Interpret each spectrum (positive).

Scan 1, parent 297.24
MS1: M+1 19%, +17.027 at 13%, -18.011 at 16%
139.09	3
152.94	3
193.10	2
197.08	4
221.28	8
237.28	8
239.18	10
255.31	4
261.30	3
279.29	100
Tentative composition C18H33O3+. This scan alone may not settle the call. RT = 5532 s CE 35.

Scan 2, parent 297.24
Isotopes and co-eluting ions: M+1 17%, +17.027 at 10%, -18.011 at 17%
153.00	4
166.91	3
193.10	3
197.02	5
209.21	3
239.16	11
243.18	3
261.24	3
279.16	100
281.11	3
The ion is C18H33O3+. This scan alone may not settle the call. RT = 5477 s CE 35.

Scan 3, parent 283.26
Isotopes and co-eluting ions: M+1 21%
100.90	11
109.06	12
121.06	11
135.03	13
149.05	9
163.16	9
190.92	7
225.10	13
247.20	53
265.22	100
Tentative composition C18H35O2+. This scan alone may not settle the call. RT = 5535 s CE 35.

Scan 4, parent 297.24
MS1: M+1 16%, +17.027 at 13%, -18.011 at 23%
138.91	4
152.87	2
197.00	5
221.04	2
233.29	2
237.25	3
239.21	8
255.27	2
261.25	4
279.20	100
The ion is C18H33O3+. This scan alone may not settle the call. RT = 5632 s CE 35.

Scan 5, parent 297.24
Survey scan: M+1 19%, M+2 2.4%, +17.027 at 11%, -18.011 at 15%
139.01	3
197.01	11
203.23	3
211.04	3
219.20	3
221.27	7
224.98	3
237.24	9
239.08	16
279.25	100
Tentative composition C18H33O3+. This scan alone may not settle the call. RT = 5534 s CE 35.

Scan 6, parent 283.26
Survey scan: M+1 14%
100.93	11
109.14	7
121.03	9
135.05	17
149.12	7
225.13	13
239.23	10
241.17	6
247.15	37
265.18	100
Tentative composition C18H35O2+. This scan alone may not settle the call. RT = 5540 s CE 35.

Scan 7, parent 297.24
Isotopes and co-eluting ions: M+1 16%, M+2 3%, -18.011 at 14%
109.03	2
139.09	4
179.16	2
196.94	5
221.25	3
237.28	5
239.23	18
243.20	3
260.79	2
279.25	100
Tentative composition C18H33O3+. This scan alone may not settle the call. RT = 5455 s CE 35.

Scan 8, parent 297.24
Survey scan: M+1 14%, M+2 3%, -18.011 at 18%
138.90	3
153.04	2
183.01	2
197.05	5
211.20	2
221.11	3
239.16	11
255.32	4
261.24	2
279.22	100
Tentative composition C18H33O3+. This scan alone may not settle the call. RT = 5607 s CE 35.

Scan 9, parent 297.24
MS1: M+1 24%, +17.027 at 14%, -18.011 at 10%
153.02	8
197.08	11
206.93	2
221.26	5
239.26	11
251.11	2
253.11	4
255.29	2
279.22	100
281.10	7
The ion is C18H33O3+. This scan alone may not settle the call. RT = 5482 s CE 35.

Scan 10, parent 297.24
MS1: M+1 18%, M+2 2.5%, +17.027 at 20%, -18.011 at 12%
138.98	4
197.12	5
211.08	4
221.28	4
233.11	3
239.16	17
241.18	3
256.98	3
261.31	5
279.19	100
Tentative composition C18H33O3+. This scan alone may not settle the call. RT = 5452 s CE 35.

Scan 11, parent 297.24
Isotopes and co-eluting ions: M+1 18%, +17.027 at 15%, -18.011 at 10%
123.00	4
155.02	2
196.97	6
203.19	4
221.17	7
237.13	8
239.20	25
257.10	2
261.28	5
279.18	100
The ion is C18H33O3+. This scan alone may not settle the call. RT = 5428 s CE 35.

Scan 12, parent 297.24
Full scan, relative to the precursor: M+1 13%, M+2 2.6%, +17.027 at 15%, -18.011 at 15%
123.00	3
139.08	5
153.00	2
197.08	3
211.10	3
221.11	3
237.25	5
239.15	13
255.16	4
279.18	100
The ion is C18H33O3+. This scan alone may not settle the call. RT = 5637 s CE 35.

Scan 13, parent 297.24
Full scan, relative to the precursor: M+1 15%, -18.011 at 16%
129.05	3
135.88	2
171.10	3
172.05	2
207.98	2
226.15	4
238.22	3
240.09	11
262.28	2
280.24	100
The ion is C18H33O3+. This scan alone may not settle the call. Confidence 0.97. RT = 5619 s CE 35.

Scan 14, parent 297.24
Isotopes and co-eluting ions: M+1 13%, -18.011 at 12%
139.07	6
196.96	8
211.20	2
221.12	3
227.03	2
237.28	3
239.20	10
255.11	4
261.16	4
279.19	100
Tentative composition C18H33O3+. This scan alone may not settle the call. RT = 5611 s CE 35.

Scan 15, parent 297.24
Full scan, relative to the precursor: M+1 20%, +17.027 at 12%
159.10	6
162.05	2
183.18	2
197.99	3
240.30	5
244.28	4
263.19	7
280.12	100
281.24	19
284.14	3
Tentative composition C18H33O3+. This scan alone may not settle the call. RT = 5519 s CE 35.

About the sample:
Mass spectrometer: LTQ-FT (Thermo Fisher Scientific)
Sample: blank injection
Study: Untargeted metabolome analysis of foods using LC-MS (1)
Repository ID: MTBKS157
